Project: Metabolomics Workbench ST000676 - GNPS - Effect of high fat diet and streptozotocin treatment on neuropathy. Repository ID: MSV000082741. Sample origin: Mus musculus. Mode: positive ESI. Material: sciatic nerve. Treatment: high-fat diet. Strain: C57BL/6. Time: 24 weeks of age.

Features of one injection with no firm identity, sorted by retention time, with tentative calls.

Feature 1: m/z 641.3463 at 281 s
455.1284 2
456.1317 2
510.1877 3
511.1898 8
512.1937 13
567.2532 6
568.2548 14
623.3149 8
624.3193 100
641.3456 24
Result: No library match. Tentative formulas, best first: C41H45N4O3+, score 0.19. Losses from the precursor: NH3 to 624.3193.

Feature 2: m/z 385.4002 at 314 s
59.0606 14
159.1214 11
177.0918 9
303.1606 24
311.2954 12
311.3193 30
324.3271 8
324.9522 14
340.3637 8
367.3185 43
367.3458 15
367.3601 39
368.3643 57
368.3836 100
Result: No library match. Formula: undetermined. Fragments with one fitting formula: 59.0606 C2H7N2+.

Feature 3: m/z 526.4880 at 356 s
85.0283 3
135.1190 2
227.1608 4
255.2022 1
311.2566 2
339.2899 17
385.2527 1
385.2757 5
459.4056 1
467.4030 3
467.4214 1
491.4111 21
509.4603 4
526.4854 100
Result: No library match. Formula: undetermined. Losses from the precursor: NH3 to 509.4603. Fragments with one fitting formula: 85.0283 C4H5O2+.

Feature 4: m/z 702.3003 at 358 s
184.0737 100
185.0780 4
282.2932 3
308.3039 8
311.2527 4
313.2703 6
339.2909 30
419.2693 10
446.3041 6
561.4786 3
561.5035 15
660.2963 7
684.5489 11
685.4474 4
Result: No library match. Formula: undetermined.

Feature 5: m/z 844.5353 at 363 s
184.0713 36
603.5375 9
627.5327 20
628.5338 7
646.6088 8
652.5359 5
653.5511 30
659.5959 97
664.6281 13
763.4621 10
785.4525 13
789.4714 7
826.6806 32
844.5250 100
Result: Ion formula probably C42H80NNaO12P+. This ion alone may not settle the call.
Fragment ions: 844.5250 C42H80NNaO12P+ precursor | 785.4525 C39H71NaO12P+ | 659.5959 C41H80NaO4+

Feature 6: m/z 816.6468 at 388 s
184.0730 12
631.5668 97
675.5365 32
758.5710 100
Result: Ion formula probably C46H91NO8P+. A better scan would help confirm this.
Fragment ions: 758.5710 C42H81NO8P+ | 631.5668 C41H75O4+ | 184.0730 C5H15NO4P+

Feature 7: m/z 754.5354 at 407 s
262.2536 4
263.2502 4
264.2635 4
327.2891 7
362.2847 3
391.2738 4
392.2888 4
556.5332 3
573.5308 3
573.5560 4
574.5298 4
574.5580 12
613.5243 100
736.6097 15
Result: The ion is C42H77NO8P+.

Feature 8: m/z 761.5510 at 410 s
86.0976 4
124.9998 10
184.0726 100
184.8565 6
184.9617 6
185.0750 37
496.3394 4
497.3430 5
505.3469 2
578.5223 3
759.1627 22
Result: Ion formula probably C41H79NO9P+.

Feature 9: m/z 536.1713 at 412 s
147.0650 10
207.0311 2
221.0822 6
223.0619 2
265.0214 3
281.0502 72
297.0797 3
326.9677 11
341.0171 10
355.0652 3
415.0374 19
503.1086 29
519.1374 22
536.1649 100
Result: Likely siloxane background ion.

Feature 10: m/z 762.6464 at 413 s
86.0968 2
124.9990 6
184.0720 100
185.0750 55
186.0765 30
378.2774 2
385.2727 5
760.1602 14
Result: Ion formula probably C42H89N3O6P+. This ion alone may not settle the call.
Fragment ions: 124.9990 C2H6O4P+

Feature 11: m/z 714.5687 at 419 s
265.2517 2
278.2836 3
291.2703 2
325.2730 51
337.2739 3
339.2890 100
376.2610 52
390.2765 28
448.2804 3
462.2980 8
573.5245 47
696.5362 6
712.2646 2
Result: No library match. Tentative formulas, best first: C44H76NO6+, score 0.34.

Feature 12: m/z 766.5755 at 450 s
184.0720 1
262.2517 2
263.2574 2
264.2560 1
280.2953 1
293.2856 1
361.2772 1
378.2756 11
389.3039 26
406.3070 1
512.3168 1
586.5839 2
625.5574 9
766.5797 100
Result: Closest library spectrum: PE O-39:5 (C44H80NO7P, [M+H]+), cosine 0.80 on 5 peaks; too weak to name it. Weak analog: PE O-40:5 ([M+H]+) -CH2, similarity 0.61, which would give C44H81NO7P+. Formula: undetermined. Losses from the precursor: C2H8NO4P to 625.5574.

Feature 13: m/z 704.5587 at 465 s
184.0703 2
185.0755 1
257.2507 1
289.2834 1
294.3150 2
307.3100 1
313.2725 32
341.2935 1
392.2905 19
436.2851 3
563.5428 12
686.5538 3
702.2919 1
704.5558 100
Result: The ion is C39H79NO7P+. A better scan would help confirm this.
Fragment ions: 704.5558 C39H79NO7P+ precursor | 392.2905 C20H43NO4P+ | 313.2725 C19H37O3+ | 294.3150 C20H40N+

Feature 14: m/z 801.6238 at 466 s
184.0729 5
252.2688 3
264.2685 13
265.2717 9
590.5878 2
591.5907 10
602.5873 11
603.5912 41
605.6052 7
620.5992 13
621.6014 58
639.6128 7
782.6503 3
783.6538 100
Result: The ion is C47H86NaO8+. This ion alone may not settle the call.

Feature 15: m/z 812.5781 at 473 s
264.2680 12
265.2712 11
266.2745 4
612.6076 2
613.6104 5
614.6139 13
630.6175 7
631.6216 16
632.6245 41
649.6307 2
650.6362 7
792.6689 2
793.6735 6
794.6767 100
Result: Ion formula probably C43H84NNaO9P+. This ion alone may not settle the call.
